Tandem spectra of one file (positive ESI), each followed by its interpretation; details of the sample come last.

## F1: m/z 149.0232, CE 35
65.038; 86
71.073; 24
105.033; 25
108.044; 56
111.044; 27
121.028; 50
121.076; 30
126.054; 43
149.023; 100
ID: Ion formula C8H5O3+; adduct and structure open. May be an in-source fragment. tR 139 s.

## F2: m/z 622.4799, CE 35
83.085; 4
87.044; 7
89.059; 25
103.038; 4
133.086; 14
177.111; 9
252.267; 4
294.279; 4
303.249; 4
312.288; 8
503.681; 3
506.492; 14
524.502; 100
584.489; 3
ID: Likely formula C33H68NO7P ([M+H]+, ion C33H69NO7P+). The spectrum may be mixed. tR 138 s.
Assigned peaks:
87.044 = C4H7O2+
103.038 = C4H7O3+
252.267 = C17H34N+
312.288 = C19H38NO2+
524.502 = C33H66NO3+ (H3PO4 lost)

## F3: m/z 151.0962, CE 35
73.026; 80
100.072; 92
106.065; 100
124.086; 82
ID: Best ion formula, uncertain: C6H15O4+. Some main peaks are unassigned, so the spectrum may be mixed. tR 137 s.

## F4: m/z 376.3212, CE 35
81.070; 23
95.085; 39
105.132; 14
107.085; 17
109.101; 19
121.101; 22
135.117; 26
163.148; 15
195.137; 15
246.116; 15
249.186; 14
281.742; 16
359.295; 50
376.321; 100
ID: Best ion formula, uncertain: C24H42NO2+. tR 133 s.
Assigned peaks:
81.070 = C6H9+
95.085 = C7H11+
107.085 = C8H11+
109.101 = C8H13+
121.101 = C9H13+
135.117 = C10H15+
163.148 = C12H19+
195.137 = C12H19O2+
376.321 = C24H42NO2+ (precursor)

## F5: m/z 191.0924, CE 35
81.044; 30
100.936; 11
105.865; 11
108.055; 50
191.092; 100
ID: Likely formula C9H10N4O ([M+H]+, ion C9H11N4O+). tR 138 s.
Assigned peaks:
81.044 = C4H5N2+
108.055 = C5H6N3+ (C4H5NO lost)
191.092 = C9H11N4O+ (precursor)

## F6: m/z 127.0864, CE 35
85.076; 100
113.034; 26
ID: Likely formula C6H10N2O ([M+H]+, ion C6H11N2O+). This scan alone may not settle the call. The spectrum may be mixed. tR 139 s.
Assigned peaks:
85.076 = C4H9N2+ (C2H2O lost)

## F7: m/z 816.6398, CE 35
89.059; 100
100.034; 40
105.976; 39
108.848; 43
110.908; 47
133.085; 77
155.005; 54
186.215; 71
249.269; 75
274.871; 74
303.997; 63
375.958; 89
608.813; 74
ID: Best ion formula, uncertain: C42H90NO13+. Some main peaks are unassigned, so the spectrum may be mixed. tR 140 s.

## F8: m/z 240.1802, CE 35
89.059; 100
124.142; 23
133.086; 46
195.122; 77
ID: Best ion formula, uncertain: C10H26NO5+. tR 138 s.
Assigned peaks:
89.059 = C4H9O2+
195.122 = C8H19O5+ (C2H7N lost)
Candidates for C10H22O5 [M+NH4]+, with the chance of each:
3,6,9,12-Tetraoxatetradecan-1-ol, CCOCCOCCOCCOCCO: 0.10
not listed: 0.90

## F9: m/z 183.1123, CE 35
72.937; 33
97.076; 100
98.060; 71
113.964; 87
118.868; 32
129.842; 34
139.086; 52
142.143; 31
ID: Best ion formula, uncertain: C9H15N2O2+. This spectrum alone may not be enough to confirm it. tR 141 s.
Assigned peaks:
97.076 = C5H9N2+ (C4H6O2 lost)
98.060 = C5H8NO+ (C4H7NO lost)
139.086 = C7H11N2O+ (C2H4O lost)

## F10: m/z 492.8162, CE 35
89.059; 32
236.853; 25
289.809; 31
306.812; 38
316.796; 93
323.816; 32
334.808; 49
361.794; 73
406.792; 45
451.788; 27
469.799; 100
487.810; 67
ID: Likely inorganic or metal-containing ion. tR 136 s.

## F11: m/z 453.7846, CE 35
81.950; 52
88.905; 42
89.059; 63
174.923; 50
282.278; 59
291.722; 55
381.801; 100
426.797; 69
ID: Likely inorganic or metal-containing ion. tR 135 s.

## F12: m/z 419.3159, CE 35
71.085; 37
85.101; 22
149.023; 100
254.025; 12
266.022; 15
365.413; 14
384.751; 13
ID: Likely Diisononyl phthalate, CC(C)CCCCCCOC(=O)c1ccccc1C(=O)OCCCCCCC(C)C or a close isomer (C26H42O4, [M+H]+). tR 137 s.
Assigned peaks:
71.085 = C5H11+
85.101 = C6H13+
149.023 = C8H5O3+
Candidates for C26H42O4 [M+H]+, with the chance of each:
Diisononyl phthalate, CC(C)CCCCCCOC(=O)c1ccccc1C(=O)OCCCCCCC(C)C: 0.20
Bis(3,5,5-trimethylhexyl) phthalate, CC(CCOC(=O)c1ccccc1C(=O)OCCC(C)CC(C)(C)C)CC(C)(C)C: 0.09
bis(2,4-dimethylheptyl) benzene-1,2-dicarboxylate, CCCC(C)CC(C)COC(=O)c1ccccc1C(=O)OCC(C)CC(C)CCC: 0.05
Dinonyl phthalate, CCCCCCCCCOC(=O)c1ccccc1C(=O)OCCCCCCCCC: 0.04
not listed: 0.62

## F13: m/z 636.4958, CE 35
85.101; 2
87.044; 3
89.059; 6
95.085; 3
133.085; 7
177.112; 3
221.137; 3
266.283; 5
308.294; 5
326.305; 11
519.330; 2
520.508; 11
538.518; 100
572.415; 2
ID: Likely formula C34H70NO7P ([M+H]+, ion C34H71NO7P+). tR 133 s.
Assigned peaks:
266.283 = C18H36N+
308.294 = C20H38NO+
326.305 = C20H40NO2+
538.518 = C34H68NO3+ (H3PO4 lost)

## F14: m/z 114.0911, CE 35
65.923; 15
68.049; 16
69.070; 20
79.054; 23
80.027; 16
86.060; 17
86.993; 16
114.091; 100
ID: Ion formula C6H12NO+; adduct and structure open. The spectrum may be mixed. tR 141 s.
Assigned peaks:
68.049 = C4H6N+ (C2H6O lost)
69.070 = C5H9+ (CH3NO lost)
79.054 = C6H7+ (H2O + NH3 lost)
86.060 = C4H8NO+ (C2H4 lost)
114.091 = C6H12NO+ (precursor)
Candidates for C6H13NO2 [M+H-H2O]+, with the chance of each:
Leucine, CC(C)CC(N)C(=O)O: 0.30
not listed: 0.70

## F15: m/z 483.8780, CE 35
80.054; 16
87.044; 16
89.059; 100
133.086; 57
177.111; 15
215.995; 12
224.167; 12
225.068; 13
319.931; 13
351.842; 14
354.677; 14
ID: Unassigned. The spectrum may be mixed. tR 137 s.

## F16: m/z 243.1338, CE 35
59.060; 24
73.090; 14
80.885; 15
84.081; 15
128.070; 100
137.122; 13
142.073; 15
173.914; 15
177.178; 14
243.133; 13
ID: Best ion formula, uncertain: C11H19N2O4+. Another ion of the same compound would help confirm this. tR 139 s.
Assigned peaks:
59.060 = C2H7N2+
84.081 = C5H10N+
128.070 = C6H10NO2+
243.133 = C11H19N2O4+ (precursor)

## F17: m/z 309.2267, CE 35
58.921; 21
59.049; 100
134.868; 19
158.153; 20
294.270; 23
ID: [M+H]+ of C15H32O6; best candidate, uncertain: PPG (5), CC(O)COC(C)COC(C)COC(C)COC(C)CO. tR 137 s.
Assigned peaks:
59.049 = C3H7O+
Candidates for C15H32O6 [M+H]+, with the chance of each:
PPG (5), CC(O)COC(C)COC(C)COC(C)COC(C)CO: 0.52
not listed: 0.48

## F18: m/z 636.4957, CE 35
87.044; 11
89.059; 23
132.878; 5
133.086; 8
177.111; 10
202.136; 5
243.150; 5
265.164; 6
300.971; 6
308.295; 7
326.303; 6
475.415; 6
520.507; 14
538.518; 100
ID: Likely formula C34H70NO7P ([M+H]+, ion C34H71NO7P+). The spectrum may be mixed. tR 139 s.
Assigned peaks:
87.044 = C4H7O2+
326.303 = C20H40NO2+
538.518 = C34H68NO3+ (H3PO4 lost)

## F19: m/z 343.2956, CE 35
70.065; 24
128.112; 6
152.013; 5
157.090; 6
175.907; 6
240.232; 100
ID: Best ion formula, uncertain: C19H39N2O3+. tR 136 s.
Assigned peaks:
70.065 = C4H8N+
240.232 = C15H30NO+

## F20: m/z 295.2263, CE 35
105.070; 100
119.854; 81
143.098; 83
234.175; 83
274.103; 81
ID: Best ion formula, uncertain: C18H31O3+. Some main peaks are unassigned, so the spectrum may be mixed. tR 136 s.

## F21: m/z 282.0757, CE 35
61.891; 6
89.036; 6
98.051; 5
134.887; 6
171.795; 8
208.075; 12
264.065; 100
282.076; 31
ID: Best ion formula, uncertain: C16H12NO4+. tR 132 s.
Assigned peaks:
208.075 = C14H10NO+ (C2H2O3 lost)
264.065 = C16H10NO3+ (H2O lost)
282.076 = C16H12NO4+ (precursor)

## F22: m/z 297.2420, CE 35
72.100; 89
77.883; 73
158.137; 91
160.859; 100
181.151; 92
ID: Best ion formula, uncertain: C18H33O3+. Some main peaks are unassigned, so the spectrum may be mixed. tR 134 s.

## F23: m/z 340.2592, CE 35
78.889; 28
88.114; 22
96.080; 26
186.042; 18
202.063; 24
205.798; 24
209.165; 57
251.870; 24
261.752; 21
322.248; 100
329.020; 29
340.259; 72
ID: Best ion formula, uncertain: C18H34N3O3+. tR 140 s.

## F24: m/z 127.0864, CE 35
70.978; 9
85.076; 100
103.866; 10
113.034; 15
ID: Likely formula C6H10N2O ([M+H]+, ion C6H11N2O+). tR 134 s.
Assigned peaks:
85.076 = C4H9N2+ (C2H2O lost)

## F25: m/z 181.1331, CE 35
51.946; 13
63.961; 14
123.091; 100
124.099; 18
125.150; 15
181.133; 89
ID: Likely formula C10H16N2O ([M+H]+, ion C10H17N2O+). tR 136 s.
Assigned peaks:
123.091 = C7H11N2+ (C3H6O lost)
181.133 = C10H17N2O+ (precursor)

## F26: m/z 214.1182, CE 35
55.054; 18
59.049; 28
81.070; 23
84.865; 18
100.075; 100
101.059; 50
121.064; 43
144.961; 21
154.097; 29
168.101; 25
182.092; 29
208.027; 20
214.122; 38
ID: Best ion formula, uncertain: C9H16N3O3+. The spectrum may be mixed. tR 140 s.
Assigned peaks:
55.054 = C4H7+
59.049 = C3H7O+
81.070 = C6H9+
100.075 = C5H10NO+
101.059 = C5H9O2+
121.064 = C8H9O+ (CH7N3O2 lost)
154.097 = C7H12N3O+ (C2H4O2 lost)
182.092 = C8H12N3O2+ (CH4O lost)

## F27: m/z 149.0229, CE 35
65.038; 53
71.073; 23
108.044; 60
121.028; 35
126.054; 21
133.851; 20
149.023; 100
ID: Ion formula C8H5O3+; adduct and structure open. May be an in-source fragment. tR 136 s.

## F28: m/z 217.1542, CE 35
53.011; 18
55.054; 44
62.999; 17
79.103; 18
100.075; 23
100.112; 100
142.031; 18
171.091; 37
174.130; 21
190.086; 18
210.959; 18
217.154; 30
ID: Ion formula C10H21N2O3+; adduct and structure open. This scan alone may not settle the call. The spectrum may be mixed. tR 139 s.
Assigned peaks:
55.054 = C4H7+
100.075 = C5H10NO+
100.112 = C6H14N+
217.154 = C10H21N2O3+ (precursor)

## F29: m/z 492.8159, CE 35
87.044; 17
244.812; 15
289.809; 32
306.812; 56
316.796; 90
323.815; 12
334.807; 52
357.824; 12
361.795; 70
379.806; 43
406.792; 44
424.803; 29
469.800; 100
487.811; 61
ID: Likely inorganic or metal-containing ion. tR 132 s.

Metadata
Organism: Homo sapiens
Mass spectrometer: Obitrap ID-X Tribrid
Run details: time: 219 days post-mortem; method: HILIC, positive ESI, metabolomics; clinical group: deceased body donor; decomposition stage: Skeletonised; material: tibial bone
Project: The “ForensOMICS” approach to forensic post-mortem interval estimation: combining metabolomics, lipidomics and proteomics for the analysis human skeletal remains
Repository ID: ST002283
